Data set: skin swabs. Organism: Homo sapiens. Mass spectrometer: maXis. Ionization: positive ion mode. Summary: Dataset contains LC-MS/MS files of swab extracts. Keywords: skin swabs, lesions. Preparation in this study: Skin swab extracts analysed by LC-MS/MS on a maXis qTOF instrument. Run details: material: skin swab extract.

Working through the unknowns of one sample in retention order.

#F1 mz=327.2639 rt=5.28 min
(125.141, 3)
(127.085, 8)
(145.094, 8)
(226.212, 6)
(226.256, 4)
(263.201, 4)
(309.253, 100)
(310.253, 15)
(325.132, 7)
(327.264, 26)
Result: Likely formula C18H34N2O3 ([M+H]+, ion C18H35N2O3+).
Peak assignments: 327.264 C18H35N2O3+ (precursor); 309.253 C18H33N2O2+ (loss of H2O); 127.085 C6H11N2O+

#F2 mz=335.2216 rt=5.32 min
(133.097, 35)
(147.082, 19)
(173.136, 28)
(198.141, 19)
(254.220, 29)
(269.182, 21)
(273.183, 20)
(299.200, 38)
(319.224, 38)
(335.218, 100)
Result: The ion is C20H31O4+.

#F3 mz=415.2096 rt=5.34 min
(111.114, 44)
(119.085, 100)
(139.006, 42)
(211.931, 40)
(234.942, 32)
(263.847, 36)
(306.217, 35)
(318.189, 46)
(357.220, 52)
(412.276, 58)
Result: Tentative composition C24H31O6+. This scan alone may not settle the call. Much of the strong signal is not assigned to this ion.

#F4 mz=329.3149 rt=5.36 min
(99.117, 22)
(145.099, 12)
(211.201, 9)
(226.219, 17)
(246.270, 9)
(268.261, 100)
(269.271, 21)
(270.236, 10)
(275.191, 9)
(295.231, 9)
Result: Likely formula C19H40N2O2 ([M+H]+, ion C19H41N2O2+). This scan alone may not settle the call.
Structure candidates for C19H40N2O2 [M+H]+, most likely first: 0.42 N,N-dimethyl-3-(tetradecanoylamino)propan-1-amine oxide, CCCCCCCCCCCCCC(=O)NCCC[N+](C)(C)[O-]; 0.58 not listed
Peak assignments: 268.261 C17H34NO+ (loss of C2H7NO); 226.219 C14H28NO+ (loss of C5H13NO); 145.099 C11H13+ (loss of C8H28N2O2); 99.117 C7H15+

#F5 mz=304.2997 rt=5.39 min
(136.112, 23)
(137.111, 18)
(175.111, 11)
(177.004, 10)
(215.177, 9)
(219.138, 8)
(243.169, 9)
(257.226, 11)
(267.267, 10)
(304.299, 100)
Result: Tentative composition C21H38N+. This scan alone may not settle the call.

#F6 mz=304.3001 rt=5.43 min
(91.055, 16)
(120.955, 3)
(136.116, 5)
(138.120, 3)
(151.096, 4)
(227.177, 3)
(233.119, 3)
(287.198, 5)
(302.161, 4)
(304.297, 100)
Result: Tentative composition C21H38N+. This scan alone may not settle the call.

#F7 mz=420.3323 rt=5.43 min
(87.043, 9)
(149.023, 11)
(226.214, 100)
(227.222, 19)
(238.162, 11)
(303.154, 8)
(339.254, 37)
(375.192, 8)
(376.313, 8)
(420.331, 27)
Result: Tentatively CCCCCCCCCCCC(=O)NCCOCCOCCOCCOCCO or a related isomer (C22H45NO6, [M+H]+). This scan alone may not settle the call.
Structure candidates for C22H45NO6 [M+H]+, most likely first: 0.67 CCCCCCCCCCCC(=O)NCCOCCOCCOCCOCCO; 0.33 not listed
Peak assignments: 420.331 C22H46NO6+ (precursor); 339.254 C20H35O4+ (loss of C2H11NO2); 238.162 C10H24NO5+ (loss of C12H22O); 226.214 C14H28NO+ (loss of C8H18O5); 87.043 C4H7O2+

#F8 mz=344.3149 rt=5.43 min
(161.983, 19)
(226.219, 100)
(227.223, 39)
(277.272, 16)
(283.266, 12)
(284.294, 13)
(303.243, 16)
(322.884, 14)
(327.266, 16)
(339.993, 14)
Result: Tentative composition C20H42NO3+. Much of the strong signal is not assigned to this ion.

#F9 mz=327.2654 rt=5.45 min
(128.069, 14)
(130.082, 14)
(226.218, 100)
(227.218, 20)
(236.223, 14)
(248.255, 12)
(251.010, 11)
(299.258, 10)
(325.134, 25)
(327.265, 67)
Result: Likely formula C18H34N2O3 ([M+H]+, ion C18H35N2O3+). This scan alone may not settle the call.
Peak assignments: 327.265 C18H35N2O3+ (precursor); 226.218 C14H28NO+ (loss of C4H7NO2); 128.069 C6H10NO2+ (loss of C12H25NO)

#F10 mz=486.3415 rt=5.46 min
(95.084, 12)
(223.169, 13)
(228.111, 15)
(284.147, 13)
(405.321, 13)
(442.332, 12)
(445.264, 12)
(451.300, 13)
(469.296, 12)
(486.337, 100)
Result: Tentative composition C24H49NNaO7+. This ion alone may not settle the call.

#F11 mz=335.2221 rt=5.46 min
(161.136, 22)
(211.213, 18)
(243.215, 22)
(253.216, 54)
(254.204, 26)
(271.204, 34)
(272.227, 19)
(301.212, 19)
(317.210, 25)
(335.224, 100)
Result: Likely formula C20H30O4 ([M+H]+, ion C20H31O4+).
Peak assignments: 335.224 C20H31O4+ (precursor); 317.210 C20H29O3+ (loss of H2O); 271.204 C19H27O+ (loss of CH2O2 + H2O); 253.216 C16H29O2+ (loss of C4H2O2)

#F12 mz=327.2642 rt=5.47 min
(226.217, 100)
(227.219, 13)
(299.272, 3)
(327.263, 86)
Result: Likely formula C18H34N2O3 ([M+H]+, ion C18H35N2O3+).
Peak assignments: 327.263 C18H35N2O3+ (precursor); 226.217 C14H28NO+ (loss of C4H7NO2)

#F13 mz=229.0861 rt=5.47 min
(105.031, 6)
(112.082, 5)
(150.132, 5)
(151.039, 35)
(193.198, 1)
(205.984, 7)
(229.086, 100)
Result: [M+H]+ of C14H12O3; best candidate, uncertain: oxybenzone, COc1ccc(C(=O)c2ccccc2)c(O)c1.
Structure candidates for C14H12O3 [M+H]+, most likely first: 0.61 oxybenzone, COc1ccc(C(=O)c2ccccc2)c(O)c1; 0.05 (2-hydroxy-5-methoxyphenyl)-phenylmethanone, COc1ccc(O)c(C(=O)c2ccccc2)c1; 0.34 not listed
Peak assignments: 229.086 C14H13O3+ (precursor); 151.039 C8H7O3+ (loss of C6H6); 105.031 C7H5O+ (loss of C7H8O2)

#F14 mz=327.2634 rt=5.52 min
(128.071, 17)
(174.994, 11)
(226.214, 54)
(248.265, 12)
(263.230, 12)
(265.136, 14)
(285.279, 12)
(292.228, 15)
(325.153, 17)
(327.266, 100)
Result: Likely formula C18H34N2O3 ([M+H]+, ion C18H35N2O3+). This scan alone may not settle the call.
Peak assignments: 327.266 C18H35N2O3+ (precursor); 292.228 C18H30NO2+ (loss of H2O + NH3); 263.230 C13H31N2O3+ (loss of C5H4); 226.214 C14H28NO+ (loss of C4H7NO2); 128.071 C6H10NO2+ (loss of C12H25NO)

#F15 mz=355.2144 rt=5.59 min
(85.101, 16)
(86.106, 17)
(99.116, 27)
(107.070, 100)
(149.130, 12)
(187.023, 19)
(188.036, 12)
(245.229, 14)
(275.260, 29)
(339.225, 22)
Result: Likely formula C16H34O6S ([M+H]+, ion C16H35O6S+). This ion alone may not settle the call.
Peak assignments: 275.260 C16H35O3+ (loss of SO3); 107.070 C4H11O3+; 99.116 C7H15+; 85.101 C6H13+

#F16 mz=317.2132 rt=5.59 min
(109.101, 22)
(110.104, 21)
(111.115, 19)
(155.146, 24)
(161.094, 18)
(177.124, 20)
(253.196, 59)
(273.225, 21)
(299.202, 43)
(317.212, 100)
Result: Tentative composition C20H29O3+.

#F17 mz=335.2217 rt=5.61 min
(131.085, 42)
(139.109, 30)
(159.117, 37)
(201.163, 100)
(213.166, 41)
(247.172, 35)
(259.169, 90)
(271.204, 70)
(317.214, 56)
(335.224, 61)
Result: Likely formula C20H30O4 ([M+H]+, ion C20H31O4+).
Structure candidates for C20H30O4 [M+H]+, most likely first: 0.14 CC(C)C1(O)C=C2C(=O)CC3C(C)(C(=O)O)CCCC3(C)C2CC1; 0.86 not listed
Peak assignments: 335.224 C20H31O4+ (precursor); 317.214 C20H29O3+ (loss of H2O); 271.204 C19H27O+ (loss of CH2O2 + H2O); 259.169 C17H23O2+ (loss of C3H8O2); 247.172 C16H23O2+ (loss of C4H8O2); 213.166 C16H21+ (loss of C4H10O4); 201.163 C15H21+ (loss of C5H10O4); 159.117 C12H15+ (loss of C8H16O4); 131.085 C10H11+

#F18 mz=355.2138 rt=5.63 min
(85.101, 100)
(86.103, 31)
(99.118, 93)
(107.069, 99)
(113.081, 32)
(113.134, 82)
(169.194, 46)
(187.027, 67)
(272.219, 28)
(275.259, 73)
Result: Tentative composition C16H35O6S+. This ion alone may not settle the call.
Peak assignments: 275.259 C16H35O3+ (loss of SO3); 187.027 C4H11O6S+ (loss of C12H24); 169.194 C12H25+ (loss of C4H10O6S); 113.134 C8H17+; 107.069 C4H11O3+; 99.118 C7H15+; 85.101 C6H13+

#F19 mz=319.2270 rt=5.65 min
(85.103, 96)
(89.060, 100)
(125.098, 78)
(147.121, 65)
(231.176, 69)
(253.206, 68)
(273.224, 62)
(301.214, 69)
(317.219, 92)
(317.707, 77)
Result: Likely formula C20H30O3 ([M+H]+, ion C20H31O3+).

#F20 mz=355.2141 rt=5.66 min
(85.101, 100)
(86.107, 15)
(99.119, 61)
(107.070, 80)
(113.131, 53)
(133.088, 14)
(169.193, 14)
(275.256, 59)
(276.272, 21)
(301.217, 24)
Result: Tentative composition C16H35O6S+. This ion alone may not settle the call.
Peak assignments: 275.256 C16H35O3+ (loss of SO3); 113.131 C8H17+; 107.070 C4H11O3+; 85.101 C6H13+

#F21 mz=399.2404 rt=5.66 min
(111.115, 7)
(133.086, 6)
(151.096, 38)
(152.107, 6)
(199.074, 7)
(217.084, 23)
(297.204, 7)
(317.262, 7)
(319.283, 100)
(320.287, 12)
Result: Likely formula C18H38O7S ([M+H]+, ion C18H39O7S+). Likely class: Organic sulfuric acids and derivatives.
Structure candidates for C18H38O7S [M+H]+, most likely first: 0.38 2-[2-(2-dodecoxyethoxy)ethoxy]ethyl hydrogen sulfate, CCCCCCCCCCCCOCCOCCOCCOS(=O)(=O)O; 0.62 not listed
Peak assignments: 319.283 C18H39O4+ (loss of SO3); 297.204 C17H29O4+ (loss of CH10O3S); 151.096 C6H15O4+; 133.086 C6H13O3+

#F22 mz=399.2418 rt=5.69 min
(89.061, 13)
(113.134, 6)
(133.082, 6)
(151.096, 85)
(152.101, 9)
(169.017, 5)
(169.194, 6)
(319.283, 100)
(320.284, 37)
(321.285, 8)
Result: Likely formula C18H38O7S ([M+H]+, ion C18H39O7S+). Likely class: Organic sulfuric acids and derivatives. This scan alone may not settle the call.
Structure candidates for C18H38O7S [M+H]+, most likely first: 0.31 2-[2-(2-dodecoxyethoxy)ethoxy]ethyl hydrogen sulfate, CCCCCCCCCCCCOCCOCCOCCOS(=O)(=O)O; 0.69 not listed
Peak assignments: 319.283 C18H39O4+ (loss of SO3); 169.194 C12H25+; 169.017 C4H9O5S+; 151.096 C6H15O4+; 113.134 C8H17+; 89.061 C4H9O2+

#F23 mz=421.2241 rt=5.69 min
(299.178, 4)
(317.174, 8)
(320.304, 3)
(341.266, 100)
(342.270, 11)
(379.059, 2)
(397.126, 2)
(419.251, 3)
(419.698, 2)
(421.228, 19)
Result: Tentative composition C18H38NaO7S+. Likely class: Organic sulfuric acids and derivatives.
Structure candidates for C18H38O7S [M+Na]+, most likely first: 0.41 2-[2-(2-dodecoxyethoxy)ethoxy]ethyl hydrogen sulfate, CCCCCCCCCCCCOCCOCCOCCOS(=O)(=O)O; 0.04 9,10,18-trihydroxyoctadecan-8-yl hydrogen sulfate, CCCCCCCC(OS(=O)(=O)O)C(O)C(O)CCCCCCCCO; 0.55 not listed
Peak assignments: 341.266 C18H38NaO4+ (loss of SO3)

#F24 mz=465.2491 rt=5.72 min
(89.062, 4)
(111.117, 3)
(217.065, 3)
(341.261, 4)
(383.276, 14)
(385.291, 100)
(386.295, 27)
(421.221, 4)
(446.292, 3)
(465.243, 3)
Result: Tentatively CCCCCCCCCCCCOCCOCCOCCOCCOS(=O)(=O)O or a related isomer (C20H42O8S, [M+Na]+). This scan alone may not settle the call.
Structure candidates for C20H42O8S [M+Na]+, most likely first: 0.59 CCCCCCCCCCCCOCCOCCOCCOCCOS(=O)(=O)O; 0.41 not listed
Peak assignments: 385.291 C20H42NaO5+ (loss of SO3); 383.276 C20H40NaO5+ (loss of H2O3S)

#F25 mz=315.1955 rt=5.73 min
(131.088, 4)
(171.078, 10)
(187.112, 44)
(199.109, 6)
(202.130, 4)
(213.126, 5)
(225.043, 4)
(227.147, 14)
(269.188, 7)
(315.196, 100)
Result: Tentatively CC(C)c1ccc2c(c1)C(=O)CC1C(C)(C(=O)O)CCCC21C or a related isomer (C20H26O3, [M+H]+). Likely class: Prenol lipids.
Structure candidates for C20H26O3 [M+H]+, most likely first: 0.43 CC(C)c1ccc2c(c1)C(=O)CC1C(C)(C(=O)O)CCCC21C; 0.08 CC(C)c1ccc2c(c1)C(=O)C(O)C1C(C)(C=O)CCCC21C; 0.49 not listed
Peak assignments: 315.196 C20H27O3+ (precursor); 269.188 C19H25O+ (loss of CH2O2); 213.126 C15H17O+ (loss of C5H10O2); 187.112 C13H15O+ (loss of C7H12O2); 171.078 C12H11O+ (loss of C8H16O2)

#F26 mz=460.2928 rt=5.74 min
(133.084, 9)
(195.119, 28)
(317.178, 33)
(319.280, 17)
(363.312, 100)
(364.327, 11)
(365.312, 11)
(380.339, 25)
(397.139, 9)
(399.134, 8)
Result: Tentatively CCCCCCCCCCCCOCCOCCOCCOCCOS(=O)(=O)O or a related isomer (C20H42O8S, [M+NH4]+). Likely class: Organic sulfuric acids and derivatives. This scan alone may not settle the call.
Structure candidates for C20H42O8S [M+NH4]+, most likely first: 0.58 CCCCCCCCCCCCOCCOCCOCCOCCOS(=O)(=O)O; 0.42 not listed
Peak assignments: 363.312 C20H43O5+ (loss of H3NO3S); 319.280 C18H39O4+ (loss of C2H7NO4S); 133.084 C6H13O3+

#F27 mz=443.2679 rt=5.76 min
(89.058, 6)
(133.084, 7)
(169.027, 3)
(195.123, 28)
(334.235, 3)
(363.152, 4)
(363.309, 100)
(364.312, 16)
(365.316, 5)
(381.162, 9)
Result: Likely CCCCCCCCCCCCOCCOCCOCCOCCOS(=O)(=O)O or a close isomer (C20H42O8S, [M+H]+). Likely class: Organic sulfuric acids and derivatives.
Structure candidates for C20H42O8S [M+H]+, most likely first: 0.72 CCCCCCCCCCCCOCCOCCOCCOCCOS(=O)(=O)O; 0.28 not listed
Peak assignments: 363.309 C20H43O5+ (loss of SO3); 195.123 C8H19O5+; 133.084 C6H13O3+; 89.058 C4H9O2+

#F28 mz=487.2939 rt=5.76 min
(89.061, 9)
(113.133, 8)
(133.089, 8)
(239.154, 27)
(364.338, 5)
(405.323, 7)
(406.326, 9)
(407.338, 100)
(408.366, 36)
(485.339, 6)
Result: Likely C12-alkyl-5-ethoxy-sulfate, CCCCCCCCCCCCOCCOCCOCCOCCOCCOS(=O)(=O)O or a close isomer (C22H46O9S, [M+H]+). Likely class: Organic sulfuric acids and derivatives. This scan alone may not settle the call.
Structure candidates for C22H46O9S [M+H]+, most likely first: 0.71 C12-alkyl-5-ethoxy-sulfate, CCCCCCCCCCCCOCCOCCOCCOCCOCCOS(=O)(=O)O; 0.29 not listed
Peak assignments: 407.338 C22H47O6+ (loss of SO3); 405.323 C22H45O6+ (loss of H2O3S); 113.133 C8H17+; 89.061 C4H9O2+

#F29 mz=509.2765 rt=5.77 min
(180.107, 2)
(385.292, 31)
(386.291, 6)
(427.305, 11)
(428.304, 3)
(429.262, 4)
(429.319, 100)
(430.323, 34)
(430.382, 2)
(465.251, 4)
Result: Tentatively C12-alkyl-5-ethoxy-sulfate, CCCCCCCCCCCCOCCOCCOCCOCCOCCOS(=O)(=O)O or a related isomer (C22H46O9S, [M+Na]+). Likely class: Organic sulfuric acids and derivatives.
Structure candidates for C22H46O9S [M+Na]+, most likely first: 0.63 C12-alkyl-5-ethoxy-sulfate, CCCCCCCCCCCCOCCOCCOCCOCCOCCOS(=O)(=O)O; 0.37 not listed
Peak assignments: 429.319 C22H46NaO6+ (loss of SO3); 429.262 C21H42NaO5S+ (loss of CH4O4); 427.305 C22H44NaO6+ (loss of H2O3S); 385.292 C20H42NaO5+ (loss of C2H4O4S)

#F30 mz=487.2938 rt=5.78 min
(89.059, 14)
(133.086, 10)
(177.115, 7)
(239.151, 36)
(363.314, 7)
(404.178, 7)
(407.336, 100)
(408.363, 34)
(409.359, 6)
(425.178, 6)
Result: Likely C12-alkyl-5-ethoxy-sulfate, CCCCCCCCCCCCOCCOCCOCCOCCOCCOS(=O)(=O)O or a close isomer (C22H46O9S, [M+H]+). Likely class: Organic sulfuric acids and derivatives. This scan alone may not settle the call.
Structure candidates for C22H46O9S [M+H]+, most likely first: 0.71 C12-alkyl-5-ethoxy-sulfate, CCCCCCCCCCCCOCCOCCOCCOCCOCCOS(=O)(=O)O; 0.29 not listed
Peak assignments: 407.336 C22H47O6+ (loss of SO3); 363.314 C20H43O5+ (loss of C2H4O4S); 239.151 C10H23O6+; 133.086 C6H13O3+; 89.059 C4H9O2+
